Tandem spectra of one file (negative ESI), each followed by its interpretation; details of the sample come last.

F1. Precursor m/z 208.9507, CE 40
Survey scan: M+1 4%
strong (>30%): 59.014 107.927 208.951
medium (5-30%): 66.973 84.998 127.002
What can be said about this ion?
Reads as inorganic or metal-containing ion. A better scan would help confirm this. tR 91 s.

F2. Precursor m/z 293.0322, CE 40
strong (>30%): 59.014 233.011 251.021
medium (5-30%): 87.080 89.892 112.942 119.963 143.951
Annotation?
Neutral losses: C2H2O to 251.021, C2H4O2 to 233.011. Ranked ion formulas (unconfirmed): C14H13O3S2- (score 0.17, explains 54%). tR 91 s.

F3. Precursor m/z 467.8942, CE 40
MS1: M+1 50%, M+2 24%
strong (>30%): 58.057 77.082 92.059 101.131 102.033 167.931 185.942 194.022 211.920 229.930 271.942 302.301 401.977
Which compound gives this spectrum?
Reads as inorganic or metal-containing ion. A better scan would help confirm this. tR 92 s.

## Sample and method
Organism: Mus musculus
Mass spectrometer: Thermo Q Exactive HF hybrid Orbitrap
Preparation in this study: Cortex ground in liquid nitrogen, extracted with 80% methanol, diluted to 53% methanol, centrifuged. Reversed-phase UHPLC (Hypersil GOLD aQ) on Q Exactive HF, positive and negative modes; Compound Discoverer 3.1.
Genotype: FMR1 knockout
Material: anterior cingulate cortex
This injection: chromatography: Reversed phase; Thermo Hypersil GOLD aQ (100 x 2.1mm,1.9um); treatment: KO; sample source: Anterior Cingulate Cortex
Study: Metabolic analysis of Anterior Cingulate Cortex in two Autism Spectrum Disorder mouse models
